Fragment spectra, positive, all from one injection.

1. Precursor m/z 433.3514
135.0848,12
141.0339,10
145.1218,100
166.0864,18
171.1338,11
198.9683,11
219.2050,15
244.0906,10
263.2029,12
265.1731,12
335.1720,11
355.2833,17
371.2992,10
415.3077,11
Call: Ion formula probably C24H49O6+. Eluted at 6.4 min.

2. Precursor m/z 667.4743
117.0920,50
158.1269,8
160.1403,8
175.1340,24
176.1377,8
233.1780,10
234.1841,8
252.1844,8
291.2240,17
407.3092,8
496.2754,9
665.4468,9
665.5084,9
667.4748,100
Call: Small ions: 117.0920 C6H13O2+. No confident formula. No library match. Eluted at 8.9 min.

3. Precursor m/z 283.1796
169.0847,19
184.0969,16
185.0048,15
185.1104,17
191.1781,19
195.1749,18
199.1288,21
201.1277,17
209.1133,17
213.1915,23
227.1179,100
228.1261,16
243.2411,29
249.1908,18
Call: Losses from the precursor: H2S to 249.1908, C4H8 to 227.1179. Candidate ion formulas, none certain: C18H23N2O+ (score 0.39, explains 31%). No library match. Eluted at 5.4 min.

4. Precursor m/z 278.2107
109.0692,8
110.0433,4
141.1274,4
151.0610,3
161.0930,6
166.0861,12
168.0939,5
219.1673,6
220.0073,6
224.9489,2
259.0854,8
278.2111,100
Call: [M+H]+ of C17H27NO2; best candidate, uncertain: 2-Ethylhexyl 4-(dimethylamino)benzoate, CCCCC(CC)COC(=O)c1ccc(N(C)C)cc1. Eluted at 9.8 min.

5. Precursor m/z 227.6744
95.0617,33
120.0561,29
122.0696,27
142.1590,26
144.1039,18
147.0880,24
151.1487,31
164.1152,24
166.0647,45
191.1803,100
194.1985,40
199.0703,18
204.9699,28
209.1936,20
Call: No confident formula. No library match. Eluted at 5.3 min.

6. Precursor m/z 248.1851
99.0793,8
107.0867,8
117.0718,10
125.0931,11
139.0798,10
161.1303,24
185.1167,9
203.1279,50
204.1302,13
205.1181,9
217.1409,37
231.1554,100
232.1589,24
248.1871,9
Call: Ion formula C12H26NO4+; adduct and structure open. This ion alone may not settle the call. Eluted at 5.3 min.

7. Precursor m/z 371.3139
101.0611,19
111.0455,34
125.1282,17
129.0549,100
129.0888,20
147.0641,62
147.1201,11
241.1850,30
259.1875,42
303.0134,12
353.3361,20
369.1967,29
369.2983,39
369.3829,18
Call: Ion formula C22H43O4+; adduct and structure open. Eluted at 8.5 min.

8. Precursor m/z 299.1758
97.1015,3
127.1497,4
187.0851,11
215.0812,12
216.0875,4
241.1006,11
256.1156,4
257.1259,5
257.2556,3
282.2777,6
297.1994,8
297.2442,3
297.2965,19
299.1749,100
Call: Ion formula probably C18H23N2O2+. Eluted at 5.8 min.

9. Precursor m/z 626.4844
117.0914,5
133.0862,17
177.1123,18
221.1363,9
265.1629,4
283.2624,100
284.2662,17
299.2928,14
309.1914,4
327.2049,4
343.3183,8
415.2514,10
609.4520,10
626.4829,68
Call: Tentatively CCCCCCCCCCCCCCCC(=O)OCCOCCOCCOCCOCCOCCOCCOCCO or a related isomer (C32H64O10, [M+NH4]+). A better scan would help confirm this. Eluted at 7.6 min.
Possible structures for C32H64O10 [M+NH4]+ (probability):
CCCCCCCCCCCCCCCC(=O)OCCOCCOCCOCCOCCOCCOCCOCCO 0.62
not listed 0.38
Peaks:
m/z 626.4829 precursor
m/z 609.4520 C32H65O10+
m/z 415.2514 C18H39O10+
m/z 343.3183 C21H43O3+
m/z 299.2928 C19H39O2+
m/z 283.2624 C18H35O2+
m/z 265.1629 C12H25O6+
m/z 221.1363 C10H21O5+
m/z 177.1123 C8H17O4+
m/z 133.0862 C6H13O3+
m/z 117.0914 C6H13O2+

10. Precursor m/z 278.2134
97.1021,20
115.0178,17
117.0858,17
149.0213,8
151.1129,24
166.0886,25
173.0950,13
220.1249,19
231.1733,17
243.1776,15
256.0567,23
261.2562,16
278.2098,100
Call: Ion formula probably C17H28NO2+. A better scan would help confirm this. Eluted at 9.1 min.

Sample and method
Species: Homo sapiens
Acquired on: maXis
Preparation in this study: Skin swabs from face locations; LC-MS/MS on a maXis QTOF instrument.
This injection: material: facial skin swab; time: day 14, 88 hours after use; treatment: Colgate facial cleanser
Data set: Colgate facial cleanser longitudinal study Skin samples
Keywords: Facial cleanser, skin, temporal
